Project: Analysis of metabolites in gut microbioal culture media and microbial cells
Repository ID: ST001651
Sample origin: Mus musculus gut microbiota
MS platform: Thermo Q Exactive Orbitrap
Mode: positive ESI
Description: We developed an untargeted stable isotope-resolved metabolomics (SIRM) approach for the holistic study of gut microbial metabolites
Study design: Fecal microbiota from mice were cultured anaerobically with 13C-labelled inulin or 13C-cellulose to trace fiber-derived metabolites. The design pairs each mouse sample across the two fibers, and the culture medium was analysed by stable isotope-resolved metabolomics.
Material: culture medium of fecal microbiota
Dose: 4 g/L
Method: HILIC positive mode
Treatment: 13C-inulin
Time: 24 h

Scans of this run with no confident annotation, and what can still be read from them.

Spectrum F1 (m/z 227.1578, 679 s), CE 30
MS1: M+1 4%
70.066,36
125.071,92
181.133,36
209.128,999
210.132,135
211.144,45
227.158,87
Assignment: C11H20N3O2+; most likely C11H19N3O2 as [M+H]+. No structure assigned. Likely class: Carboxylic acids and derivatives. The selected precursor is its M+1 isotope peak. Confidence 0.91.

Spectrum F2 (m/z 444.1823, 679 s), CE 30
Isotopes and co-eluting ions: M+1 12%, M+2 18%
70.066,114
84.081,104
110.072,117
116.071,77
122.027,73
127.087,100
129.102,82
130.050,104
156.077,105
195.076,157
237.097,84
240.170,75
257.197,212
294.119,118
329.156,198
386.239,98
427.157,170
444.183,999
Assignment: Precursor loses NH3 to 427.157. Fragments with one fitting formula: 156.077 C6H10N3O2+, 130.050 C5H8NO3+, 129.102 C6H13N2O+, 127.087 C6H11N2O+, 116.071 C5H10NO2+, 110.072 C5H8N3+, 84.081 C5H10N+. Possible markers: 110.072 (histidine immonium), 84.081 (lysine or pipecolate immonium).

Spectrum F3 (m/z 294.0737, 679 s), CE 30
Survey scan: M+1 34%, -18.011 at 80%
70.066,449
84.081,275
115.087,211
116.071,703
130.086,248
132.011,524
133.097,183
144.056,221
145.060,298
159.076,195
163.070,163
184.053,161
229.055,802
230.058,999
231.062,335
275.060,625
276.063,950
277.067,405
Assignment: Precursor loses H2O to 276.063, CH2O2 + H2O to 230.058. Fragments with one fitting formula: 159.076 C6H11N2O3+, 133.097 C5H13N2O2+, 130.086 C6H12NO2+, 116.071 C5H10NO2+, 115.087 C5H11N2O+, 84.081 C5H10N+, 70.066 C4H8N+. Possible markers: 84.081 (lysine or pipecolate immonium), 70.066 (proline immonium).

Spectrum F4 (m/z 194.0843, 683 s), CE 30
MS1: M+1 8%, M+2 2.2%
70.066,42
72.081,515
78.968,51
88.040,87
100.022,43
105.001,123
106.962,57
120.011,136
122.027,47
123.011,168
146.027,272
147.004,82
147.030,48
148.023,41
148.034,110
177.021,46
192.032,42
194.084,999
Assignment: Best ion formula, uncertain: C7H16NO3S+. Confidence 0.82.
Peak formulas, by exact mass: 194.084 = C7H16NO3S+ precursor | 146.027 = C5H8NO2S+ | 123.011 = C3H7O3S+ | 122.027 = C3H8NO2S+ | 120.011 = C3H6NO2S+ | 105.001 = C3H5O2S+ | 100.022 = C4H6NS+ | 88.040 = C3H6NO2+ | 72.081 = C4H10N+ | 70.066 = C4H8N+

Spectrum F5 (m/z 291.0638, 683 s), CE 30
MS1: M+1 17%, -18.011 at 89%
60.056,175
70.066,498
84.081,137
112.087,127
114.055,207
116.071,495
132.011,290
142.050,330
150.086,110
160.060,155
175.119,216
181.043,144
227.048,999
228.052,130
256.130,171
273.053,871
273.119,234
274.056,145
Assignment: Precursor loses H2O to 273.053, CH2O2 + H2O to 227.048. Fragments with one fitting formula: 142.050 C6H8NO3+, 116.071 C5H10NO2+, 114.055 C5H8NO2+, 84.081 C5H10N+.

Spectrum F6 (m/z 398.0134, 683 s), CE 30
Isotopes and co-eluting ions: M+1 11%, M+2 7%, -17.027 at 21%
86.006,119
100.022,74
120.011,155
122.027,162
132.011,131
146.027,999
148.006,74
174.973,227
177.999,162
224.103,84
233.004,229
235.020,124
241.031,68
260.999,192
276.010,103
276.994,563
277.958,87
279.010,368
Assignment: Candidate ion formulas, none certain: C10H12N3O12S+ 0.68. Top candidate: [M+H]+ of C10H11N3O12S. Assuming C10H12N3O12S+: fragment formulas: 279.010 C7H7N2O10+, 276.994 C7H5N2O10+, 276.010 C7H6N3O9+, 260.999 C7H5N2O9+, 241.031 C5H9N2O9+, 235.020 C6H7N2O8+, 233.004 C6H5N2O8+, 177.999 C4H4NO7+, 174.973 CH3O10+, 148.006 C4H6NO3S+, 146.027 C5H8NO2S+, 132.011 C4H6NO2S+, 122.027 C3H8NO2S+, 120.011 C3H6NO2S+, 100.022 C4H6NS+, 86.006 C3H4NS+.

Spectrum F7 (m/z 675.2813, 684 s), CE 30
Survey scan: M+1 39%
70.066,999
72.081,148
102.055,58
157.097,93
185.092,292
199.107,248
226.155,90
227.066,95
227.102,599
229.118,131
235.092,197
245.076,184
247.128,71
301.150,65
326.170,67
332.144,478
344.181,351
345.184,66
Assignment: Fragments with one fitting formula: 102.055 C4H8NO2+, 72.081 C4H10N+, 70.066 C4H8N+. Possible markers: 70.066 (proline immonium).

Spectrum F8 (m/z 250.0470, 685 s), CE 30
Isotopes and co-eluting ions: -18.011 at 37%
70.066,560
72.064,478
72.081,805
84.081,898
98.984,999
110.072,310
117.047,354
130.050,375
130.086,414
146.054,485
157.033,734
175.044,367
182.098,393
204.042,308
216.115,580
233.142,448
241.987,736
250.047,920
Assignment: Best ion formula, uncertain: C8H13NO6P+.
